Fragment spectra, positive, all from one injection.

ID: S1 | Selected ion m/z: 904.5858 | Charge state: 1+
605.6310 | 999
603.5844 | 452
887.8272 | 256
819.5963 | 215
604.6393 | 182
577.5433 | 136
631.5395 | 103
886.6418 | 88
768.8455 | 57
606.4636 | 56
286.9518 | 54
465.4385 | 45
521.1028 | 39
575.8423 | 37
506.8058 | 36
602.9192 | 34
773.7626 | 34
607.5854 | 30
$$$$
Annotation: Tentative composition C47H87NO13P+. This scan alone may not settle the call. tR 4961 s.

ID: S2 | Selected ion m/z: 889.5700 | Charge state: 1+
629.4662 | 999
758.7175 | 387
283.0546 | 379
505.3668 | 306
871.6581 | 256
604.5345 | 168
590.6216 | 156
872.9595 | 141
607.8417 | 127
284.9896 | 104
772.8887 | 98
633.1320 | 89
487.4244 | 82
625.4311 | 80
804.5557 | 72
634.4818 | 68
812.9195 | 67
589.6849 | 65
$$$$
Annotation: Tentative composition C47H84O13P+. The selected precursor is its M+2 isotope peak. Confidence 0.51. tR 4838 s.

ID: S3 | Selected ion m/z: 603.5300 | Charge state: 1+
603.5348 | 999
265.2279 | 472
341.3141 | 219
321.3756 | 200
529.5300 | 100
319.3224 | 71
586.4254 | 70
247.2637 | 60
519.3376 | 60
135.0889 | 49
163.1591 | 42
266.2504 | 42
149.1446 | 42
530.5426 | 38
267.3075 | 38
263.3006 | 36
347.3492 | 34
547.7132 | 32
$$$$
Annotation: Ion formula C39H71O4+; adduct and structure open. This scan alone may not settle the call. tR 4930 s.

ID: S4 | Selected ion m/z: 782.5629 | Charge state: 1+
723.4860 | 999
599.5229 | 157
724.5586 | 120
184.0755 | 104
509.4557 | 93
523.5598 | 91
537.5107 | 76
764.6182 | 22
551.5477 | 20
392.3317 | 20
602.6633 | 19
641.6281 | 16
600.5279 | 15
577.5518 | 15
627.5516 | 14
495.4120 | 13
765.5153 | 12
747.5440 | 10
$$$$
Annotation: Likely the lipid PC O-34:2;O (C42H82NO8P, [M+Na]+). Confidence 0.78. tR 4944 s.
Assigned peaks: 723.4860 C39H73NaO8P+ (loss of C3H9N); 509.4557 C32H61O4+; 184.0755 C12H10NO+

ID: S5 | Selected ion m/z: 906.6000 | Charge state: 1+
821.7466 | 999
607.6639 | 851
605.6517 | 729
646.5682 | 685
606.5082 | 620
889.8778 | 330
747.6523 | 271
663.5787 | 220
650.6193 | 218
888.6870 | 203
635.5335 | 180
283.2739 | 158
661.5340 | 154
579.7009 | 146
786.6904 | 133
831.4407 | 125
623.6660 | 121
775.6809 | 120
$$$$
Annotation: Tentative composition C47H89NO13P+. This ion alone may not settle the call. tR 4999 s.

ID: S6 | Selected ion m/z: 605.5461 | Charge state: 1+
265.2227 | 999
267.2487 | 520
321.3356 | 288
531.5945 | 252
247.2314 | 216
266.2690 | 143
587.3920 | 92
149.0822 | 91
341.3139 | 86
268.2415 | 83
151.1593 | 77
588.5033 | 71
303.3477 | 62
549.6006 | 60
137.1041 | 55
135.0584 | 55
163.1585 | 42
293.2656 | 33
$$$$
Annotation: Tentative composition C39H73O4+. tR 4862 s.

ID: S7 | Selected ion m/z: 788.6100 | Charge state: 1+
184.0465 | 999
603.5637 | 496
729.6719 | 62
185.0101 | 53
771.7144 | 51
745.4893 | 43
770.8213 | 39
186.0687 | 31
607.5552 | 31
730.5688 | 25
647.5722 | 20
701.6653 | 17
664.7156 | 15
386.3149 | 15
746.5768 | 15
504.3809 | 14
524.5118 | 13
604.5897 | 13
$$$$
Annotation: Tentative composition C44H87NO8P+. This scan alone may not settle the call. tR 5016 s.

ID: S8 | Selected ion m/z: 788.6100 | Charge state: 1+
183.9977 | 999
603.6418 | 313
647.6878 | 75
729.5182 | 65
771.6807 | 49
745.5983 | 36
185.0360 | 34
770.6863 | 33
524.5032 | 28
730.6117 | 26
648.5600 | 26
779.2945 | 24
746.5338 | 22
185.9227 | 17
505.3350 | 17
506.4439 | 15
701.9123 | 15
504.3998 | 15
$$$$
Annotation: Tentative composition C44H87NO8P+. This scan alone may not settle the call. Much of the strong signal is not assigned to this ion. tR 4950 s.

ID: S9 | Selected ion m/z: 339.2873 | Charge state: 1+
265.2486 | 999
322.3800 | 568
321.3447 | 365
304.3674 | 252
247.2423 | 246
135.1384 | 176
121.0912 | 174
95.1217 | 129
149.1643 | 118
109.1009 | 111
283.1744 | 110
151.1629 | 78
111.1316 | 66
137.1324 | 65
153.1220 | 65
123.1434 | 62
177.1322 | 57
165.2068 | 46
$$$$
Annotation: C21H39O3+; most likely C21H38O3 as [M+H]+. No structure assigned. Much of the strong signal is not assigned to this ion. tR 4858 s.

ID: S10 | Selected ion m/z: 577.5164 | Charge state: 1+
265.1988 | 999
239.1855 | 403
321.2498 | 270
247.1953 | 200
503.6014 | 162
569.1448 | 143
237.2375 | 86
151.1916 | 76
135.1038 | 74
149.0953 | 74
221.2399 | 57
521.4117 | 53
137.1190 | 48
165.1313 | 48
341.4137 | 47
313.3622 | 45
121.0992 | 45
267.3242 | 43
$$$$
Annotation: Ion formula C37H69O4+; adduct and structure open. This scan alone may not settle the call. tR 4984 s.

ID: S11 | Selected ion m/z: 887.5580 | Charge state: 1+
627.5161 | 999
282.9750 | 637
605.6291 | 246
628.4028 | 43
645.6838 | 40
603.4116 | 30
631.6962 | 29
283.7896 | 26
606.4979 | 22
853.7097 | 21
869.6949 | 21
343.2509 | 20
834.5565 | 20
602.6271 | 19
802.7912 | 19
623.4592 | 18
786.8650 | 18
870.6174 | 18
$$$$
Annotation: A weak lead: PI 38:4, C47H83O13P, [M+H]+. This scan alone may not settle the call. Confidence 0.67. tR 5002 s.
Assigned peaks: 627.5161 C37H71O7+

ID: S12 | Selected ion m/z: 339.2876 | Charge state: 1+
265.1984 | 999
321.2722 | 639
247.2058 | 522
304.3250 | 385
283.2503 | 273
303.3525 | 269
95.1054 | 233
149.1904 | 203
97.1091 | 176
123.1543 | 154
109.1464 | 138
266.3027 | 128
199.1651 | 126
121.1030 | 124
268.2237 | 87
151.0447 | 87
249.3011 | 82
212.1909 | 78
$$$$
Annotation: Ion formula C21H39O3+; adduct and structure open. This scan alone may not settle the call. Much of the strong signal is not assigned to this ion. tR 4922 s.

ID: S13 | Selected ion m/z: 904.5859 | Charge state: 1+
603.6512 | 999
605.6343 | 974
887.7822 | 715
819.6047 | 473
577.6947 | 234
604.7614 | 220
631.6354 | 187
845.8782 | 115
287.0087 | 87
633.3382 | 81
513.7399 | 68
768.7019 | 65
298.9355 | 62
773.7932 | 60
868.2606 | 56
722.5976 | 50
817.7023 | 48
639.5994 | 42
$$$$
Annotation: Tentative composition C47H87NO13P+. tR 5024 s.

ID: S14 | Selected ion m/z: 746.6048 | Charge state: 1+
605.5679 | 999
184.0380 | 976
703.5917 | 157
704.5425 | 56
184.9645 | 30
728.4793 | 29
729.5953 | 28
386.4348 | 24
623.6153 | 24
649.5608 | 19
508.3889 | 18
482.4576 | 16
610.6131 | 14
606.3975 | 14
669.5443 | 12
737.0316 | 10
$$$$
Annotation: Ranked ion formulas (unconfirmed): C42H85NO7P+ (78% of fragment height). tR 4978 s.

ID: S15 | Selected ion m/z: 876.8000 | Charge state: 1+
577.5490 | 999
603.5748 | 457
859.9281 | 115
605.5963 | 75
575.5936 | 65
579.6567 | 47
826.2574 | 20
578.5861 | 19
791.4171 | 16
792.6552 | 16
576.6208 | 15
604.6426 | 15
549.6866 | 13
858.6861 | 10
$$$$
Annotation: Tentative composition C55H106NO6+. tR 5010 s.
Assigned peaks: 577.5490 C38H73O3+

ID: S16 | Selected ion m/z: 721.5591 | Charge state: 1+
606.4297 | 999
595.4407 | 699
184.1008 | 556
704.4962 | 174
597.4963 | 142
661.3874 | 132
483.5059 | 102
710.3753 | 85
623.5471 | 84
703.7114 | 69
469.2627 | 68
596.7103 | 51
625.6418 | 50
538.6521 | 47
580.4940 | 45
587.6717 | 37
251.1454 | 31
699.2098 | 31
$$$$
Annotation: Tentative composition C42H78N2O5P+. This scan alone may not settle the call. tR 5025 s.

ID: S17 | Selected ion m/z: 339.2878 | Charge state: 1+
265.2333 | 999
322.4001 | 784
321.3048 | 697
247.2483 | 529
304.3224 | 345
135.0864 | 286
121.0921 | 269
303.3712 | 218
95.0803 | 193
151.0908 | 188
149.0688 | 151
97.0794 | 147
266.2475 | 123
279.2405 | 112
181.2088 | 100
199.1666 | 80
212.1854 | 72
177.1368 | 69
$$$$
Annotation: Ion formula C21H39O3+; adduct and structure open. This scan alone may not settle the call. Much of the strong signal is not assigned to this ion. tR 4987 s.

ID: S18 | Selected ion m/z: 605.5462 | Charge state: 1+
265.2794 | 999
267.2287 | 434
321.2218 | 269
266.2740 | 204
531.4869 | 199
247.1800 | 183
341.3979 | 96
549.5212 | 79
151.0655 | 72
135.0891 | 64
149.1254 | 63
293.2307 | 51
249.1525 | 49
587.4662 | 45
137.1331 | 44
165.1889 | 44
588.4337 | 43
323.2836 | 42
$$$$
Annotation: Ion formula C39H73O4+; adduct and structure open. This scan alone may not settle the call. tR 4991 s.

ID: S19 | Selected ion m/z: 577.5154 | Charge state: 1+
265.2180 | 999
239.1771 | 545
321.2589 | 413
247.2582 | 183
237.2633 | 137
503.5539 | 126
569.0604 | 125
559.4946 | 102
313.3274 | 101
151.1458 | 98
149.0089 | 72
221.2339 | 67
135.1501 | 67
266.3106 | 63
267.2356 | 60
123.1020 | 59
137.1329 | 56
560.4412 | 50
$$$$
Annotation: Tentative composition C37H69O4+. tR 4855 s.

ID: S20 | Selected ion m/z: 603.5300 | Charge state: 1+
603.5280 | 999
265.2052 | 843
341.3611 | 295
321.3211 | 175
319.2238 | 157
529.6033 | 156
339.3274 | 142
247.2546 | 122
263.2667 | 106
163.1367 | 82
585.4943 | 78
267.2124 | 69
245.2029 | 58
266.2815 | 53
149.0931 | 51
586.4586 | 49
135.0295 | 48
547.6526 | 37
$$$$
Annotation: Ion formula C39H71O4+; adduct and structure open. This scan alone may not settle the call. tR 4865 s.

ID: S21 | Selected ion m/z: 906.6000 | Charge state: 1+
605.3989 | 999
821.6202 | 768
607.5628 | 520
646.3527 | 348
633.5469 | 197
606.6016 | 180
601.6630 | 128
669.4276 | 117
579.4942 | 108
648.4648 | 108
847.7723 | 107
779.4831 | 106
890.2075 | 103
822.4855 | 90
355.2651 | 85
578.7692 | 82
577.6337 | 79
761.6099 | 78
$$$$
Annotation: Tentative composition C47H89NO13P+. Class: Glycerophospholipids. This ion alone may not settle the call. Confidence 0.86. tR 4867 s.
Assigned peaks: 761.6099 C43H85O10+ (loss of C4H4NO3P); 669.4276 C33H66O11P+; 648.4648 C34H66NO10+; 646.3527 C28H57NO13P+; 607.5628 C39H75O4+; 605.3989 C28H62O11P+; 601.6630 C43H85+; 579.4942 C36H67O5+

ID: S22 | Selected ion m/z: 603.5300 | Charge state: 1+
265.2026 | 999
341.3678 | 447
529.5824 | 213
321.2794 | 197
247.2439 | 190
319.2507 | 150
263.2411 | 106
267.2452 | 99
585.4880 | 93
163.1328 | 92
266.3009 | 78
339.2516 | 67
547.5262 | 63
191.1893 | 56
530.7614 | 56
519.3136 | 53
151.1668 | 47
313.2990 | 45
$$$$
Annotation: Tentative composition C39H71O4+. Much of the strong signal is not assigned to this ion. tR 4994 s.

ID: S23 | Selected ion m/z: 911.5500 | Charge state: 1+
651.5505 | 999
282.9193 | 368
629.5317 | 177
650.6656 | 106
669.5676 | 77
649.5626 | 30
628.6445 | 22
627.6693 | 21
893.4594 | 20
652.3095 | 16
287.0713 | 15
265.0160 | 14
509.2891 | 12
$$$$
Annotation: Likely the lipid PI 38:3 (C47H85O13P, [M+Na]+). This scan alone may not settle the call. Confidence 0.83. tR 5007 s.
Assigned peaks: 629.5317 C37H73O7+

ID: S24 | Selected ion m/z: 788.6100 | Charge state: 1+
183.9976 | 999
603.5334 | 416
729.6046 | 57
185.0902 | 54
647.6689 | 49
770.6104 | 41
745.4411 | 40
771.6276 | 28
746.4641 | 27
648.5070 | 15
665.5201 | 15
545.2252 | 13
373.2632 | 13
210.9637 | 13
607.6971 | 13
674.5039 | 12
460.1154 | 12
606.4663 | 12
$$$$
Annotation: Tentative composition C44H87NO8P+. This scan alone may not settle the call. Much of the strong signal is not assigned to this ion. tR 4887 s.

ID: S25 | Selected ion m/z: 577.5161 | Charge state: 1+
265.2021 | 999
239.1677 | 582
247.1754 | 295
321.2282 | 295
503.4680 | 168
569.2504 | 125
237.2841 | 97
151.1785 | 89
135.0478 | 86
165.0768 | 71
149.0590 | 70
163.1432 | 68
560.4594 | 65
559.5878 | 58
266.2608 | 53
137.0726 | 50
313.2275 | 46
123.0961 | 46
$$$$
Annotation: Ion formula C37H69O4+; adduct and structure open. This scan alone may not settle the call. tR 4919 s.

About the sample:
Sample origin: Homo sapiens
Mass spectrometer: LTQ Orbitrap Velos
Preparation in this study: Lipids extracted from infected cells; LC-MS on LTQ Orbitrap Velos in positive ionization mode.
Run details: material: cells; time: 36 h post-infection; treatment: mock infection; dose: MOI 5; method: lipidomics, positive ionization, LTQ Orbitrap Velos; strain: 2B4
Title: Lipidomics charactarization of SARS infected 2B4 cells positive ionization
